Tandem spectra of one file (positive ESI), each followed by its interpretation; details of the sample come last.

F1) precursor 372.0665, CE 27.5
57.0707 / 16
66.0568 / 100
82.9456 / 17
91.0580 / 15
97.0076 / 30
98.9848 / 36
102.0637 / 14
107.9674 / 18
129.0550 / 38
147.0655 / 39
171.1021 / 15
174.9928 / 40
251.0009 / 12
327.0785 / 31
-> By mass alone: 171.1021 C9H15O3+, 147.0655 C6H11O4+, 129.0550 C6H9O3+. The spectrum may be mixed. tR 568 s.

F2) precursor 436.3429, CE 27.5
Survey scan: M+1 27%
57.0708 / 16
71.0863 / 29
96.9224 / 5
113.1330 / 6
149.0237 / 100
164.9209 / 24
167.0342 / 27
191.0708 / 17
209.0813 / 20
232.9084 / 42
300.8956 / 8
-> Tentatively Diisononyl phthalate, CC(C)CCCCCCOC(=O)c1ccccc1C(=O)OCCCCCCC(C)C or a related isomer (C26H42O4, [M+NH4]+). Class: Benzene and substituted derivatives. Confidence 0.68. tR 569 s.
Peak formulas, by exact mass: 57.0708 = C4H9+; 71.0863 = C5H11+; 113.1330 = C8H17+; 149.0237 = C8H5O3+; 167.0342 = C8H7O4+; 191.0708 = C11H11O3+; 209.0813 = C11H13O4+
Chance of each structure for C26H42O4 [M+NH4]+: Diisononyl phthalate, CC(C)CCCCCCOC(=O)c1ccccc1C(=O)OCCCCCCC(C)C 0.27; 3-O-pentadecyl 1-O-propyl benzene-1,3-dicarboxylate, CCCCCCCCCCCCCCCOC(=O)c1cccc(C(=O)OCCC)c1 0.03; Dinonyl phthalate, CCCCCCCCCOC(=O)c1ccccc1C(=O)OCCCCCCCCC 0.03; Octyl decyl phthalate, CCCCCCCCCCOC(=O)c1ccccc1C(=O)OCCCCCCCC 0.03; not listed 0.64

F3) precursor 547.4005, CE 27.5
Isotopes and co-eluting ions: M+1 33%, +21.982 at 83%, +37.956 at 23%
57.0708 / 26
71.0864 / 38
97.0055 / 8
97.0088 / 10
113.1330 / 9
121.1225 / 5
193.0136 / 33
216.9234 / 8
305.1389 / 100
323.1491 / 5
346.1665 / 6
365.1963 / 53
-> [M+H]+ of C33H54O6; probably Tris(2-ethylhexyl)trimellitate, CCCCC(CC)COC(=O)c1ccc(C(=O)OCC(CC)CCCC)c(C(=O)OCC(CC)CCCC)c1 or a near isomer. Class: Benzene and substituted derivatives. Confidence 0.83. tR 570 s.
Peak formulas, by exact mass: 57.0708 = C4H9+; 71.0864 = C5H11+; 113.1330 = C8H17+; 193.0136 = C9H5O5+; 305.1389 = C17H21O5+; 323.1491 = C17H23O6+; 365.1963 = C20H29O6+
Chance of each structure for C33H54O6 [M+H]+: Tris(2-ethylhexyl)trimellitate, CCCCC(CC)COC(=O)c1ccc(C(=O)OCC(CC)CCCC)c(C(=O)OCC(CC)CCCC)c1 0.35; trioctyl benzene-1,2,4-tricarboxylate, CCCCCCCCOC(=O)c1ccc(C(=O)OCCCCCCCC)c(C(=O)OCCCCCCCC)c1 0.17; tris(6-methylheptyl) benzene-1,2,4-tricarboxylate, CC(C)CCCCCOC(=O)c1ccc(C(=O)OCCCCCC(C)C)c(C(=O)OCCCCCC(C)C)c1 0.12; tris(6-methylheptyl) benzene-1,3,5-tricarboxylate, CC(C)CCCCCOC(=O)c1cc(C(=O)OCCCCCC(C)C)cc(C(=O)OCCCCCC(C)C)c1 0.04; not listed 0.32

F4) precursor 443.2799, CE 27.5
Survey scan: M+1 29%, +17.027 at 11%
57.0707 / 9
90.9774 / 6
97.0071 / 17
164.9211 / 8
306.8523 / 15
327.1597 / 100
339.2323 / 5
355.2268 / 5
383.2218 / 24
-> Candidate ion formulas, none certain: C27H39O5+, score 0.39. tR 570 s.

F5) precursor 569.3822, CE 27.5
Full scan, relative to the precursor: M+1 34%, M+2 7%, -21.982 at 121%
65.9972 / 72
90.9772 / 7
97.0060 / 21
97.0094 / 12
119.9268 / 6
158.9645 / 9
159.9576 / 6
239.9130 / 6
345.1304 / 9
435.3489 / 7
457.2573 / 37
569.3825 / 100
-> Ion formula C33H54NaO6+; adduct and structure open. Another ion of the same compound would help confirm this. tR 570 s.

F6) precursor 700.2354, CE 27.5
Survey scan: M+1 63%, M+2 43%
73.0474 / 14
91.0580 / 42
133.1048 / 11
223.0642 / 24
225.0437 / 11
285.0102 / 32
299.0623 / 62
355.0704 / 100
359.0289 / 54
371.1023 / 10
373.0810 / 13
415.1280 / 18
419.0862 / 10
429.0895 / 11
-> Reads as siloxane background ion. Confidence 0.95. tR 570 s.

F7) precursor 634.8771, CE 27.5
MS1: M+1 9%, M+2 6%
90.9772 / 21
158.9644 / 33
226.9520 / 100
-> Reads as inorganic or metal-containing ion. Confidence 0.80. tR 571 s.

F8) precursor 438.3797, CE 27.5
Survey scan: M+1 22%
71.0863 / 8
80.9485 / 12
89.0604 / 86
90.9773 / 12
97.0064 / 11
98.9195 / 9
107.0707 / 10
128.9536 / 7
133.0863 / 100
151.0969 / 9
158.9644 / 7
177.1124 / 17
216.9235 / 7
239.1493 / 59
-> Ion C23H52NO6+, likely [M+NH4]+ of C23H48O6; structure open. Confidence 0.86. tR 573 s.
Peak formulas, by exact mass: 71.0863 = C5H11+; 107.0707 = C4H11O3+; 151.0969 = C6H15O4+; 239.1493 = C10H23O6+
Chance of each structure for C23H48O6 [M+NH4]+: 2-[2-[2-[2-(2-tridecoxyethoxy)ethoxy]ethoxy]ethoxy]ethanol, CCCCCCCCCCCCCOCCOCCOCCOCCOCCO 0.13; CCCCCCCCCCCC(C)OCCOCCOCCOCCOCCO (in silico) 0.08; CCCCCCCC(CCCCC)OCCOCCOCCOCCOCCO 0.03; not listed 0.76

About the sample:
Sample origin: Homo sapiens
MS platform: Thermo Q Exactive Orbitrap
Preparation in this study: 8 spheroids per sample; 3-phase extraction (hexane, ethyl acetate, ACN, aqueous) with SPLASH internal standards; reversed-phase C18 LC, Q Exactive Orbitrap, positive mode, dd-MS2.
Time: day 19
Extract: ACN phase
Material: Adipocyte spheroids
Method: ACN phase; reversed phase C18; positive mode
Strain: TERT-hWA
Treatment: adipogenic differentiation cocktail
Data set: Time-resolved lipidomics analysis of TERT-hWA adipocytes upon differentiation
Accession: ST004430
